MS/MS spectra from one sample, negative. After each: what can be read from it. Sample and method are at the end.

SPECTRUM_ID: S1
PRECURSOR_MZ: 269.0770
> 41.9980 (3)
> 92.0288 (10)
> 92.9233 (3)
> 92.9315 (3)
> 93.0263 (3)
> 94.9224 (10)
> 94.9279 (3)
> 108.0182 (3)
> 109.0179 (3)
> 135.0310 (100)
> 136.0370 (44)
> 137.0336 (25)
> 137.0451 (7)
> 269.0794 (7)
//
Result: Best ion formula, uncertain: C11H13N2O6-. This spectrum alone may not be enough to confirm it. (p = 0.55). RT 209 s.

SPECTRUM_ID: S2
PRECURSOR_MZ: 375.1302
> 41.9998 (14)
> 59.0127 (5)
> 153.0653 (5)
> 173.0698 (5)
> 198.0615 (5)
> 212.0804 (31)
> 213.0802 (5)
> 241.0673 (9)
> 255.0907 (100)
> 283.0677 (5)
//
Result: Assigned ions: 283.0677 C10H11N4O6-, 41.9998 CNO-. Likely Riboflavin, Cc1cc2nc3c(=O)[nH]c(=O)nc-3n(CC(O)C(O)C(O)CO)c2cc1C (C17H20N4O6, [M-H]-). Likely class: Pteridines and derivatives. (p = 0.77). RT 210 s.
Ranked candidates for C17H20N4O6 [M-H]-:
- Riboflavin, Cc1cc2nc3c(=O)[nH]c(=O)nc-3n(CC(O)C(O)C(O)CO)c2cc1C (77%)
- Cc1cc(CC(O)C(O)C(O)CO)c2nc3[nH]c(=O)[nH]c(=O)c3nc2c1C (7%)
- Cc1cc2nc(-c3nnco3)c(=O)n(CC(O)C(O)C(O)CO)c2cc1C (4%)
- something else (12%)

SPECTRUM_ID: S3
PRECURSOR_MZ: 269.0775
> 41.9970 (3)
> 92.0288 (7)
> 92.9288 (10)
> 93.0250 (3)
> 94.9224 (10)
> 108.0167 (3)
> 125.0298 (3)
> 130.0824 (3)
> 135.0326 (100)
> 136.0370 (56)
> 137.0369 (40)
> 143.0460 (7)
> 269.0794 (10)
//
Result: Ranked ion formulas (unconfirmed): C11H13N2O6-, score 0.85. If right, neutral C11H14N2O6, [M-H]-. RT 213 s.

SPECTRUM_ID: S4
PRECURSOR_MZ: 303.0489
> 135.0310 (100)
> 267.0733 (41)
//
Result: Likely Inosine, O=c1nc[nH]c2c1ncn2C1OC(CO)C(O)C1O (C10H12N4O5, [M+Cl]-). (p = 0.78). RT 213 s.
Ranked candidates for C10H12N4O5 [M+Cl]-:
- Inosine, O=c1nc[nH]c2c1ncn2C1OC(CO)C(O)C1O (78%)
- something else (22%)

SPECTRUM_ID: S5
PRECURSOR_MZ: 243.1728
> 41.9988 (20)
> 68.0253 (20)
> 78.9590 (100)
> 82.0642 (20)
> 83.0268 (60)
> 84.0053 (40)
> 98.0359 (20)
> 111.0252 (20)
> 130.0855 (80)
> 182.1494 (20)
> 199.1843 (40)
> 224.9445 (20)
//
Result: Best ion formula, uncertain: C12H23N2O3-. This scan alone may not settle the call. Some main peaks are unassigned, so the spectrum may be mixed. RT 214 s.

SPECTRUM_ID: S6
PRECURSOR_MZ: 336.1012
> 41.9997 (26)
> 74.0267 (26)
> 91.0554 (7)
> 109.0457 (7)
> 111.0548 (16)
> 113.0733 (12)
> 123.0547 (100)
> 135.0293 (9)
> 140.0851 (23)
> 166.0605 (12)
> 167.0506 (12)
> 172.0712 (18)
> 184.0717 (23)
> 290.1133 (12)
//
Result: Low-mass fragments fit 172.0712 C6H10N3O3-, 113.0733 C5H9N2O-, 91.0554 C7H7-. RT 214 s.

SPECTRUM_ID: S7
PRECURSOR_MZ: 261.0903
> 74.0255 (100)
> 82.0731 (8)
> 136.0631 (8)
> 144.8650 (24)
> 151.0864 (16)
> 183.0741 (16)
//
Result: Ranked ion formulas (unconfirmed): C13H13N2O4-, score 0.08. Low-mass fragments fit 74.0255 C2H4NO2-. Possible markers: 74.0255 (glycinate). RT 216 s.

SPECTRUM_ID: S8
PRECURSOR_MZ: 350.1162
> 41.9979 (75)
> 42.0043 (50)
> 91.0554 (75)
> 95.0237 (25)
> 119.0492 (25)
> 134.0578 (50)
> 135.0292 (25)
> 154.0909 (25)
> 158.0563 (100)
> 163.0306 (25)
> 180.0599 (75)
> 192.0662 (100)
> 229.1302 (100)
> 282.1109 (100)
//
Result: Low-mass fragments fit 91.0554 C7H7-. RT 216 s.

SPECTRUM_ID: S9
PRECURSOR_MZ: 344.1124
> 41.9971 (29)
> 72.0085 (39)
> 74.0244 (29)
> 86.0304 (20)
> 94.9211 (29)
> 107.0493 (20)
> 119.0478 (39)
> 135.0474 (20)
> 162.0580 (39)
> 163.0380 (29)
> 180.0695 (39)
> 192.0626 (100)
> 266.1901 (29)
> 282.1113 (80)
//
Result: Assigned ions: 107.0493 C7H7O-, 74.0244 C2H4NO2-, 72.0085 C2H2NO2-, 41.9971 CNO-. Likely formula C18H19NO6 ([M-H]-, ion C18H18NO6-). RT 217 s.

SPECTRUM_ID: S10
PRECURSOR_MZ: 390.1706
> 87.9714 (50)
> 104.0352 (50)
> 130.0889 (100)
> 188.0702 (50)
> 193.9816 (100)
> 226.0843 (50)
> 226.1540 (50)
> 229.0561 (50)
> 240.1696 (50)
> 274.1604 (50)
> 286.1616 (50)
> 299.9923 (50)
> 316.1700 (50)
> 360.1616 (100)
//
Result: Best ion formula, uncertain: C16H28N3O6S-. Another ion of the same compound would help confirm this. (p = 0.75). RT 219 s.

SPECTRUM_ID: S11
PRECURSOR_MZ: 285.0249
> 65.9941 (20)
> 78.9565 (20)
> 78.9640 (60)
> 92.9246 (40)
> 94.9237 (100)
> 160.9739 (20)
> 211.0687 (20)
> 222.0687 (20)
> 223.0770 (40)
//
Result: Reads as inorganic or metal-containing ion. (p = 0.65). RT 219 s.

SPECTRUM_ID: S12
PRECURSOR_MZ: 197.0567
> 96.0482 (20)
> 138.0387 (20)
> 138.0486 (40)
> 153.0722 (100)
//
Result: Likely formula C8H10N2O4 ([M-H]-, ion C8H9N2O4-). Some main peaks are unassigned, so the spectrum may be mixed. RT 220 s.

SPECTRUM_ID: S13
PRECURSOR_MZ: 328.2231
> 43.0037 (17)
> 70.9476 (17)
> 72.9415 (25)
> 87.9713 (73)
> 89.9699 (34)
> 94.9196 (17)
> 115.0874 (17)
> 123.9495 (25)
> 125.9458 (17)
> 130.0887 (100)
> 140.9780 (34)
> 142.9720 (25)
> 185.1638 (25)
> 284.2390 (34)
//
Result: Likely formula C16H31N3O4 ([M-H]-, ion C16H30N3O4-). Some main peaks are unassigned, so the spectrum may be mixed. RT 220 s.

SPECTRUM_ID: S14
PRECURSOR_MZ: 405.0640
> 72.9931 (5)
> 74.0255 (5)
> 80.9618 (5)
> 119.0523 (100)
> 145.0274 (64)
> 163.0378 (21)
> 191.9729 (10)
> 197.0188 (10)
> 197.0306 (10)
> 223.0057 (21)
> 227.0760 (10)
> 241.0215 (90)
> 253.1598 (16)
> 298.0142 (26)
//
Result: Low-mass fragments fit 74.0255 C2H4NO2-, 72.9931 C2HO3-. RT 221 s.

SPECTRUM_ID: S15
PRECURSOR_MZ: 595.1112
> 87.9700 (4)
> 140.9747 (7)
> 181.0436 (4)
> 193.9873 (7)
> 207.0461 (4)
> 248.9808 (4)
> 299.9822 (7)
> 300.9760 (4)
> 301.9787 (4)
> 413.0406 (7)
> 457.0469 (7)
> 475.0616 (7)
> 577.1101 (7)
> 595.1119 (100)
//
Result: Best ion formula, uncertain: C29H23O14-. Another ion of the same compound would help confirm this. RT 221 s.

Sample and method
Organism: Homo sapiens
Instrument: ABI Sciex 6600 TripleTOF
Study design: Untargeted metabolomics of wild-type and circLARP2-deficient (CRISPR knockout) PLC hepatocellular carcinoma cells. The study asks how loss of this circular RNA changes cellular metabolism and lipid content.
Genotype: circLARP2 knockout
Strain: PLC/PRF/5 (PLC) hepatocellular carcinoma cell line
Material: Cultured cells
This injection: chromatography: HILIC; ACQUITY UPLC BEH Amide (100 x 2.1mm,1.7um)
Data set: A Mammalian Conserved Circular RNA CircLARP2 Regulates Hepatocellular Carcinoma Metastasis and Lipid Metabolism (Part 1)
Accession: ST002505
